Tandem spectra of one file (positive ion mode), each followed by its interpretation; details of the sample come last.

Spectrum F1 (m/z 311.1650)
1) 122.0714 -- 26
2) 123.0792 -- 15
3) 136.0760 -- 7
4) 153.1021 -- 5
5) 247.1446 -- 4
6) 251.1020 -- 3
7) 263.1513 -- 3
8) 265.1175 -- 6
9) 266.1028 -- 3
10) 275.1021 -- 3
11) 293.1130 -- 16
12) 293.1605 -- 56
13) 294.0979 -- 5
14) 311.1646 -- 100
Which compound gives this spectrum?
Low-mass fragments fit 153.1021 C8H13N2O+, 136.0760 C8H10NO+, 122.0714 C6H8N3+. No confident formula. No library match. Retention 118 s.

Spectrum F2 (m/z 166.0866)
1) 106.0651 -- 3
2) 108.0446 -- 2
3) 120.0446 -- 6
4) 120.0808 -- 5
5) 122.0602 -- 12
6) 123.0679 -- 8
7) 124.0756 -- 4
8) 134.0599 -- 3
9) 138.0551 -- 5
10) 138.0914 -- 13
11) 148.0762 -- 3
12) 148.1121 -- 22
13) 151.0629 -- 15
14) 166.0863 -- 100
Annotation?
Losses from the precursor: CO to 138.0914, C2H4 to 138.0551, CH2O2 to 120.0808, C2H6O to 120.0446. Assigned ions: 138.0914 C8H12NO+, 138.0551 C7H8NO2+, 124.0756 C7H10NO+, 122.0602 C7H8NO+, 120.0808 C8H10N+, 120.0446 C7H6NO+. Composition C9H12NO2+; not identified further. Estimated probability 1.00. Retention 121 s.

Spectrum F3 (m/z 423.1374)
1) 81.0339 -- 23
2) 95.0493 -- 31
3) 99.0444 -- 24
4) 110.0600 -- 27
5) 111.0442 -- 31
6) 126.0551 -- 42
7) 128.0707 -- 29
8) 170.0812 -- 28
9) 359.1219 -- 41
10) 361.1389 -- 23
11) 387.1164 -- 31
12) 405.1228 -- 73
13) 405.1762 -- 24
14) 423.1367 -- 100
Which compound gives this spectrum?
Losses from the precursor: 2 H2O to 387.1164, CH2O2 + H2O to 359.1219. Low-mass fragments fit 170.0812 C8H12NO3+, 128.0707 C6H10NO2+, 126.0551 C6H8NO2+, 111.0442 C6H7O2+, 95.0493 C6H7O+. No confident formula. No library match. Retention 129 s.

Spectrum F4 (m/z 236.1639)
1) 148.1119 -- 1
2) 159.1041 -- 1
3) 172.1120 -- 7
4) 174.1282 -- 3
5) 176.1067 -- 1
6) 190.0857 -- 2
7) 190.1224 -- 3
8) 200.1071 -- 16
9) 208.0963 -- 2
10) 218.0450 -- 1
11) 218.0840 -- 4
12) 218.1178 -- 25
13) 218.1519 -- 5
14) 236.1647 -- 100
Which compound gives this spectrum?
Losses from the precursor: C2H6O to 190.1224. Peaks explained: 190.1224 C12H16NO+, 174.1282 C12H16N+, 172.1120 C12H14N+. Tentative composition C14H22NO2+. Retention 128 s.

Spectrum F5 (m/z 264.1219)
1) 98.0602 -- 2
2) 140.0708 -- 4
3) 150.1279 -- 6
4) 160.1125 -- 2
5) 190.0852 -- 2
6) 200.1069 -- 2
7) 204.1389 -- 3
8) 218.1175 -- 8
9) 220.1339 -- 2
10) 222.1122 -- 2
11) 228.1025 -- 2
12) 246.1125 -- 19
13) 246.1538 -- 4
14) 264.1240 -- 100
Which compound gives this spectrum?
Losses from the precursor: H2O to 246.1125, C2H2O to 222.1122, CH2O2 to 218.1175, CH2O2 + H2O to 200.1069. Tentative composition C14H18NO4+. Estimated probability 0.80. Retention 124 s.

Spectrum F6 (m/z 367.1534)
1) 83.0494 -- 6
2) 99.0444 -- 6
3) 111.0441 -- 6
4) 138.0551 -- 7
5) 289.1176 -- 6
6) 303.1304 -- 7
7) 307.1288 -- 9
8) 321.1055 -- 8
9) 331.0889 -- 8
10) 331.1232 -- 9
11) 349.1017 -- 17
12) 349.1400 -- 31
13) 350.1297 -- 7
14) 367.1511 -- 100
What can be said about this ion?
Low-mass fragments fit 138.0551 C7H8NO2+, 111.0441 C6H7O2+, 99.0444 C5H7O2+, 83.0494 C5H7O+. No confident formula. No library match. Retention 123 s.

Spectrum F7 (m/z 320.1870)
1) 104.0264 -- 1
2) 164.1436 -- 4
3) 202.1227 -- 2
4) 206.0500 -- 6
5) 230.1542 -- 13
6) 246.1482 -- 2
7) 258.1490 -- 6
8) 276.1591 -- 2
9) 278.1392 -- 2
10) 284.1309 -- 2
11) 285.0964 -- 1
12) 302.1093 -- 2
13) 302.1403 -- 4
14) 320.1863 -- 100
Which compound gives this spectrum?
Losses from the precursor: C3H6 to 278.1392. Assigned ions: 258.1490 C16H20NO2+, 230.1542 C15H20NO+, 164.1436 C11H18N+. Tentative composition C18H26NO4+. Estimated probability 0.88. Retention 130 s.

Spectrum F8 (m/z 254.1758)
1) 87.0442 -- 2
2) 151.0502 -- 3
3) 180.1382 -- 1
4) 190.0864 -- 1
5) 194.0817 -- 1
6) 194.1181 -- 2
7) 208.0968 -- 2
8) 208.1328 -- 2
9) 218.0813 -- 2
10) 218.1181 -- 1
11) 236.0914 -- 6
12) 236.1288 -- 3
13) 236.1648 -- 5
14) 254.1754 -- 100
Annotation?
Losses from the precursor: H2O to 236.1648. Tentative composition C14H24NO3+. Another ion of the same compound would help confirm this. Retention 119 s.

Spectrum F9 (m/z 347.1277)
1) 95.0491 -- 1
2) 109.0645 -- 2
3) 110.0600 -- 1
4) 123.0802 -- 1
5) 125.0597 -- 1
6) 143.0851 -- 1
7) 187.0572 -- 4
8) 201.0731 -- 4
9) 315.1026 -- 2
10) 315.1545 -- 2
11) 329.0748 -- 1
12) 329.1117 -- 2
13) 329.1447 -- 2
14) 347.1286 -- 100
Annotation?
Losses from the precursor: CH4O to 315.1026. Low-mass fragments fit 143.0851 C11H11+, 125.0597 C7H9O2+, 110.0600 C6H8NO+, 109.0645 C7H9O+, 95.0491 C6H7O+. No confident formula. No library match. Retention 118 s.

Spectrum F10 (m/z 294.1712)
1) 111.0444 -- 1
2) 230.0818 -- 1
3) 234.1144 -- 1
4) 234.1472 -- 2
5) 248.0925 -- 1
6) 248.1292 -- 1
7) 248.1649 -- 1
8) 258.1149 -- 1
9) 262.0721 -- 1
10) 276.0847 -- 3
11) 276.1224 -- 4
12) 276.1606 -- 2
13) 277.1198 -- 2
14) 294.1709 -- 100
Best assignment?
Losses from the precursor: H2O to 276.1606, CH2O2 to 248.1649, C2H6O to 248.1292. Tentative composition C16H24NO4+. A better scan would help confirm this. Estimated probability 0.75. Retention 113 s.

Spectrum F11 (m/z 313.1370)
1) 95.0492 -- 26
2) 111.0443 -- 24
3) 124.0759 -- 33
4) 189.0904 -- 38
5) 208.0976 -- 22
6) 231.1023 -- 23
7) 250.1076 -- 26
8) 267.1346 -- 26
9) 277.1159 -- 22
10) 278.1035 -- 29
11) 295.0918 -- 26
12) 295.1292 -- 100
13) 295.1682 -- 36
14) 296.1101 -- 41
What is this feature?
Losses from the precursor: NH3 to 296.1101, 2 H2O to 277.1159. Low-mass fragments fit 124.0759 C7H10NO+, 111.0443 C6H7O2+, 95.0492 C6H7O+. No confident formula. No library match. Retention 128 s.

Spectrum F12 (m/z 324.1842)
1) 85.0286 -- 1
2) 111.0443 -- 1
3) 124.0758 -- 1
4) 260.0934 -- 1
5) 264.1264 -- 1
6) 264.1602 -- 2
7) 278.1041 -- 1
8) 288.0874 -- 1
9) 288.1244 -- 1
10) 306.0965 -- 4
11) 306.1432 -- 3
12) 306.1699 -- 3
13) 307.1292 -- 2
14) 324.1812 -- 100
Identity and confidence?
Low-mass fragments fit 124.0758 C7H10NO+, 111.0443 C6H7O2+, 85.0286 C4H5O2+. No confident formula. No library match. Retention 122 s.

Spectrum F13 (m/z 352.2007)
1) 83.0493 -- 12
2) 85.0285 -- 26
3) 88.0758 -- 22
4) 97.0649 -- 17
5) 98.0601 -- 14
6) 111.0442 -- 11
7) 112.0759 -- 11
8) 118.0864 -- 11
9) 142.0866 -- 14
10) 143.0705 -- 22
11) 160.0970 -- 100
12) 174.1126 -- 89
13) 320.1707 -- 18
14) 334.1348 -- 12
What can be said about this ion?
Low-mass fragments fit 174.1126 C8H16NO3+, 160.0970 C7H14NO3+, 143.0705 C7H11O3+, 88.0758 C4H10NO+, 85.0285 C4H5O2+. No confident formula. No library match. Retention 129 s.

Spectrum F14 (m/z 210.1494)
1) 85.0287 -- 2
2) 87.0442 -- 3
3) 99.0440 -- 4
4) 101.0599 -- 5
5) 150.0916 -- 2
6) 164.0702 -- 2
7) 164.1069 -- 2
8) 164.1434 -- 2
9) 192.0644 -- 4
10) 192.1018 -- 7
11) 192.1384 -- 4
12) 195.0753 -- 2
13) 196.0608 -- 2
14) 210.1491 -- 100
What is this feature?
Losses from the precursor: H2O to 192.1384, CH2O2 to 164.1434, C2H6O to 164.1069. Fragment formulas: 192.1384 C12H18NO+, 101.0599 C5H9O2+, 99.0440 C5H7O2+, 87.0442 C4H7O2+. Composition C12H20NO2+; not identified further. Estimated probability 0.99. Retention 115 s.

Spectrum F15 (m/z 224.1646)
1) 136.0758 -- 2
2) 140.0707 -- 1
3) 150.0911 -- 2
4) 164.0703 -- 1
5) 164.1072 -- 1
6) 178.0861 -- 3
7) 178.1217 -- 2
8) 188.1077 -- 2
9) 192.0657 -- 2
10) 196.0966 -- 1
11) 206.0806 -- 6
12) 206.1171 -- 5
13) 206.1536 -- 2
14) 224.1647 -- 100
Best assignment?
Losses from the precursor: H2O to 206.1536, C2H6O to 178.1217. Main product ions: 206.1536 C13H20NO+, 164.1072 C10H14NO+, 150.0911 C9H12NO+, 136.0758 C8H10NO+. Tentative composition C13H22NO2+. Retention 122 s.

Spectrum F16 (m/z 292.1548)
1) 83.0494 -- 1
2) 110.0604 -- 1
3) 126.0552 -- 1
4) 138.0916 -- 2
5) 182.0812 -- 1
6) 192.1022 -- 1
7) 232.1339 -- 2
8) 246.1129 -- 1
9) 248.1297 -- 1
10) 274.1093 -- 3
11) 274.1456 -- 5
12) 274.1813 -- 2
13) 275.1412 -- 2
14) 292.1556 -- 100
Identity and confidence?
Losses from the precursor: C2H6O to 246.1129, C2H4O2 to 232.1339. Main product ions: 232.1339 C14H18NO2+, 192.1022 C11H14NO2+, 182.0812 C9H12NO3+, 138.0916 C8H12NO+, 126.0552 C6H8NO2+, 110.0604 C6H8NO+. Tentative composition C16H22NO4+. Estimated probability 0.57. Retention 114 s.

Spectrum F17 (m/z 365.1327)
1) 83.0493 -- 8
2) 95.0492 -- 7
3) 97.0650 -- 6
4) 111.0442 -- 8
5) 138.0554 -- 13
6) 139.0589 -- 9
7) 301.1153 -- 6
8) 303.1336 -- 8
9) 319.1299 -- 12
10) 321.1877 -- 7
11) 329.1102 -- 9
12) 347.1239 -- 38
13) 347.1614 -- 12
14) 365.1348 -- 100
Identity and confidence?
Low-mass fragments fit 138.0554 C7H8NO2+, 111.0442 C6H7O2+, 97.0650 C6H9O+, 95.0492 C6H7O+, 83.0493 C5H7O+. No confident formula. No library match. Retention 124 s.

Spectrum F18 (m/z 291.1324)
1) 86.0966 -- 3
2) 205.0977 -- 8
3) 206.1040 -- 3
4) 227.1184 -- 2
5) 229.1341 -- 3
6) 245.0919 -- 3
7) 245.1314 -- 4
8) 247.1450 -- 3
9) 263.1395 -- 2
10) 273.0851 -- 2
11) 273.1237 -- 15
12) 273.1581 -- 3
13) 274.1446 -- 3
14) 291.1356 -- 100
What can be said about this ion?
Low-mass fragments fit 86.0966 C5H12N+. Possible markers: 86.0966 (leucine or isoleucine immonium). No confident formula. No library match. Retention 125 s.

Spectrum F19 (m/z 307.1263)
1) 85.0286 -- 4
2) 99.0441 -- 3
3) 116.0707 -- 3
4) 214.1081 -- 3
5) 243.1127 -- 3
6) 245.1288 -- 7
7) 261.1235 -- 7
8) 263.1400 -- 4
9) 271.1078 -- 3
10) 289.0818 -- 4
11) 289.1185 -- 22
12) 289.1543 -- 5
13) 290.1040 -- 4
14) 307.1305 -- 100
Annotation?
Low-mass fragments fit 116.0707 C5H10NO2+, 99.0441 C5H7O2+, 85.0286 C4H5O2+. No confident formula. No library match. Retention 124 s.

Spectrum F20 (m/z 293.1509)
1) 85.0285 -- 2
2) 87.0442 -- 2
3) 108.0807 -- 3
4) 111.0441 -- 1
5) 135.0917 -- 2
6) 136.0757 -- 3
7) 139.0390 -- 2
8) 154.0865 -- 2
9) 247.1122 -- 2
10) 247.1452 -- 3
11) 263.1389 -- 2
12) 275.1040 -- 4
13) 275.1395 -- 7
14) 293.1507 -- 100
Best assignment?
Losses from the precursor: H2O to 275.1395, CH2O2 to 247.1452. Assigned ions: 275.1395 C15H19N2O3+, 247.1452 C14H19N2O2+, 136.0757 C8H10NO+, 108.0807 C7H10N+. Tentative composition C15H21N2O4+. Estimated probability 0.75. Retention 132 s.

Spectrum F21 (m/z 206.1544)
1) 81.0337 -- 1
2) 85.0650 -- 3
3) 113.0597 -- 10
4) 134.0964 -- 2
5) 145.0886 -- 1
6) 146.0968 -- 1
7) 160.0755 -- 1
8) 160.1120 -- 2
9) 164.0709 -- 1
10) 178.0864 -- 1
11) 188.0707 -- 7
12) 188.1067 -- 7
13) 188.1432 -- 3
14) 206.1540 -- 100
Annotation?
Losses from the precursor: H2O to 188.1432, C2H6O to 160.1120. Fragments: 188.1432 C13H18N+, 160.1120 C11H14N+, 85.0650 C5H9O+. Tentative composition C13H20NO+. Retention 126 s.

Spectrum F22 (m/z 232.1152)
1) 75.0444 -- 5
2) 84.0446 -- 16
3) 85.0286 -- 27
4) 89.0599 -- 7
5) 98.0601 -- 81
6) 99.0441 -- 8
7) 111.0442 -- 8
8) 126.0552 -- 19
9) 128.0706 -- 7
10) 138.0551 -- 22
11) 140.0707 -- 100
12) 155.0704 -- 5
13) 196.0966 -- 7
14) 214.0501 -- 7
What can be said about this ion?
Low-mass fragments fit 89.0599 C4H9O2+, 75.0444 C3H7O2+. Candidate ion formulas, none certain: C8H19NNaO5+, score 0.13. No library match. Retention 119 s.

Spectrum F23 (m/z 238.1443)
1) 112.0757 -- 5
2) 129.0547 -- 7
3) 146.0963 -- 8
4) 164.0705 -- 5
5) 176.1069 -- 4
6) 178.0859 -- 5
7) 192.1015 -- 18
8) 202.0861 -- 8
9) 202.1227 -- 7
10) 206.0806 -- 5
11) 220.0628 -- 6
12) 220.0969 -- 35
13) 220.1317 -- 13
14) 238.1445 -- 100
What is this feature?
Losses from the precursor: 2 H2O to 202.1227, C2H6O to 192.1015. Main product ions: 202.1227 C13H16NO+, 192.1015 C11H14NO2+, 146.0963 C10H12N+, 129.0547 C6H9O3+. Composition C13H20NO3+; not identified further. Retention 122 s.

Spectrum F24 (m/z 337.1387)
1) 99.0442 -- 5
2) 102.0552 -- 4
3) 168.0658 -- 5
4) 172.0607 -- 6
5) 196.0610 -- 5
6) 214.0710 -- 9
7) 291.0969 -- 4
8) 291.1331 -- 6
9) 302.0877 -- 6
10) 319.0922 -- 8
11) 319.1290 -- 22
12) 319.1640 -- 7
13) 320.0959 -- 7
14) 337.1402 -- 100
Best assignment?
Losses from the precursor: H2O to 319.1290, CH2O2 to 291.1331, C2H6O to 291.0969. Fragments: 319.1290 C16H19N2O5+, 214.0710 C9H12NO5+, 172.0607 C7H10NO4+. Tentative composition C16H21N2O6+. Estimated probability 0.59. Retention 114 s.

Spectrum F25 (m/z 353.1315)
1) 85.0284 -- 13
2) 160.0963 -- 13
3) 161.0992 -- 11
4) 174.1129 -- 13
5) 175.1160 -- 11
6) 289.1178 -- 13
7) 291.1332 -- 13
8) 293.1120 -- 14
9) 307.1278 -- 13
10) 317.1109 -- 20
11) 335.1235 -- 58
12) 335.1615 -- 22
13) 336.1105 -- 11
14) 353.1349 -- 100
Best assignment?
Losses from the precursor: 2 H2O to 317.1109. Low-mass fragments fit 174.1129 C8H16NO3+, 85.0284 C4H5O2+. No confident formula. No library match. Retention 126 s.

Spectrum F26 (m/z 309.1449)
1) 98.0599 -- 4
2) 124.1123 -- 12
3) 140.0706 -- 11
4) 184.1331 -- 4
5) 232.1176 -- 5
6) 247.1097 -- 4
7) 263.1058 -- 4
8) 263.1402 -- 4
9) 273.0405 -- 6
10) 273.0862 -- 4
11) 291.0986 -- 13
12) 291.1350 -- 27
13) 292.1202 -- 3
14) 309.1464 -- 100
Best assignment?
Losses from the precursor: H2O to 291.1350, CH2O2 to 263.1402. Composition C15H21N2O5+; not identified further. A better scan would help confirm this. Estimated probability 0.95. Retention 119 s.

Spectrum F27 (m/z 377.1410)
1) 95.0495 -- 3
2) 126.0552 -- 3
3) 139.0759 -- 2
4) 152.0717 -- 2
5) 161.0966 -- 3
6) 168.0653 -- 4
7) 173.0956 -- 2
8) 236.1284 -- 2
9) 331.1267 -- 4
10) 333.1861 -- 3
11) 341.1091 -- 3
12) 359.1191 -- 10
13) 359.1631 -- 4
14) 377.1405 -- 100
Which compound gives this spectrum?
Low-mass fragments fit 139.0759 C8H11O2+, 126.0552 C6H8NO2+, 95.0495 C6H7O+. No confident formula. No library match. Retention 127 s.

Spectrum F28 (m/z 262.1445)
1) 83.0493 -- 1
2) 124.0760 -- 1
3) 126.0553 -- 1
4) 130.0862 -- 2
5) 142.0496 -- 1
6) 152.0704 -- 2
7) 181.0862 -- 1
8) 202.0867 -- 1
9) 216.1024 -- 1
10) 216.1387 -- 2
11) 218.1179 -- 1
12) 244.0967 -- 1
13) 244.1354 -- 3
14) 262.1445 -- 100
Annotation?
Losses from the precursor: CH2O2 to 216.1387, C2H6O to 216.1024. Fragment formulas: 216.1387 C14H18NO+, 216.1024 C13H14NO2+, 202.0867 C12H12NO2+, 152.0704 C8H10NO2+, 130.0862 C6H12NO2+, 126.0553 C6H8NO2+. Tentative composition C15H20NO3+. Estimated probability 0.57. Retention 124 s.

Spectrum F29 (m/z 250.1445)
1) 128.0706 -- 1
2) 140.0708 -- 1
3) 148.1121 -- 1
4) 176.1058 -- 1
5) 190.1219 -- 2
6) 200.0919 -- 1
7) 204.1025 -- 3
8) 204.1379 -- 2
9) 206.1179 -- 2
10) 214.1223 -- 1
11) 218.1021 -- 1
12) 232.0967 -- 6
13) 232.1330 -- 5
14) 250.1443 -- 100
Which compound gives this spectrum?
Losses from the precursor: H2O to 232.1330, 2 H2O to 214.1223, C2H6O to 204.1025. Fragment formulas: 232.1330 C14H18NO2+, 204.1025 C12H14NO2+. Composition C14H20NO3+; not identified further. Estimated probability 1.00. Retention 119 s.

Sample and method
Source given for the study: environmental samples
Instrument: Q Exactive
Study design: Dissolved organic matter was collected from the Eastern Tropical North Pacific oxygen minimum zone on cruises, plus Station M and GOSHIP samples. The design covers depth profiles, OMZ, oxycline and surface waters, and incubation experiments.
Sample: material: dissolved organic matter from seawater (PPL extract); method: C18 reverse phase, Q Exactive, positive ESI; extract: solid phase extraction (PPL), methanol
Dataset: Lab ETNP 2017 and 2018
Tags: DOM, marine metabolomes
Accession: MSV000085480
